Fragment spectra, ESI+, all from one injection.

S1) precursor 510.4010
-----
m=255.2326 i=100 = C16H31O2+
m=256.2355 i=15
m=493.3718 i=17 = C26H53O8+ (loss of NH3)
m=494.3770 i=4
m=510.4003 i=11 = C26H56NO8+ precursor
-----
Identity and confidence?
[M+NH4]+ of C26H52O8; a weak lead is CCCCCCCCCCCCCC(=O)OCCOCCOCCOCCOCCOCCO or something close to it. (p = 0.60). Retention time: 7.0 min.
Chance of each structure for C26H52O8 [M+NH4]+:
- 60% CCCCCCCCCCCCCC(=O)OCCOCCOCCOCCOCCOCCO
- 40% none of these

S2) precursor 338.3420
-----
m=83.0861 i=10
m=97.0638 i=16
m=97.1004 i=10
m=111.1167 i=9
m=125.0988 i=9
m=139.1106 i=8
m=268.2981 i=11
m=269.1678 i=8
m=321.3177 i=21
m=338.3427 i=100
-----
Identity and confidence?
Ion formula probably C22H44NO+. Retention time: 7.1 min.

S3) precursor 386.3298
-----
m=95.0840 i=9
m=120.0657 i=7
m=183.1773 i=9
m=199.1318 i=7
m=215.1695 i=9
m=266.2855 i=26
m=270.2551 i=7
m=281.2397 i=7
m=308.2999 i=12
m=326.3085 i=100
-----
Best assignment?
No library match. Formula: undetermined. Neutral losses: C2H4O2 to 326.3085. Small ions: 120.0657 C4H10NO3+. Retention time: 7.1 min.

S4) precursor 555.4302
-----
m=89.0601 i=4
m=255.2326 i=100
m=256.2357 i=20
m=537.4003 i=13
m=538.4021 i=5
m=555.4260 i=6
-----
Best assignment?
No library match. Formula candidates: C33H55N4O3+ (61% of fragment height). Retention time: 6.9 min.

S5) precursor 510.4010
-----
m=255.2325 i=100 = C16H31O2+
m=256.2361 i=18
m=493.3746 i=15 = C26H53O8+ (loss of NH3)
m=494.3767 i=5
m=510.4002 i=9 = C26H56NO8+ precursor
-----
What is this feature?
[M+NH4]+ of C26H52O8; a weak lead is CCCCCCCCCCCCCC(=O)OCCOCCOCCOCCOCCOCCO or something close to it. Class: Fatty Acyls. (p = 0.60). Retention time: 6.9 min.
Chance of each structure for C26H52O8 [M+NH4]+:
- 60% CCCCCCCCCCCCCC(=O)OCCOCCOCCOCCOCCOCCO
- 40% none of these

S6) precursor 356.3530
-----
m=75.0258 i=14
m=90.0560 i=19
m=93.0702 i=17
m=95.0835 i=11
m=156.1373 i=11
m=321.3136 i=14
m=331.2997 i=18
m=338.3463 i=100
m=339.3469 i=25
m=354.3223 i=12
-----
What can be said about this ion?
Composition C22H46NO2+; not identified further. Retention time: 7.1 min.

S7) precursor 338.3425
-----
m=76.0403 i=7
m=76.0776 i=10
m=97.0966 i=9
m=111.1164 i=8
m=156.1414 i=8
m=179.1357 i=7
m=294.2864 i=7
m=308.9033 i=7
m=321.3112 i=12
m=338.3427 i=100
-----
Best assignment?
Ion formula probably C22H44NO+. Retention time: 7.1 min.

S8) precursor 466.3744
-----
m=255.2326 i=100 = C16H31O2+
m=256.2360 i=18
m=449.3497 i=14 = C24H49O7+ (loss of NH3)
m=466.3802 i=5
-----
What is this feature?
[M+NH4]+ of C24H48O7; a weak lead is CCCCCCCCCCCCCC(=O)OCCOCCOCCOCCOCCO or something close to it. (p = 0.67). Retention time: 7.0 min.
Chance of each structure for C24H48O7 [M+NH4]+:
- 67% CCCCCCCCCCCCCC(=O)OCCOCCOCCOCCOCCO
- 33% none of these

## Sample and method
Organism: Homo sapiens
Acquired on: maXis impact HD
Method: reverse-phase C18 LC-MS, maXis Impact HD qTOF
Extract: 90% ethanol-water
Material: stool (fecal swab)
Project: American Gut Phase 1 - Metabolomics
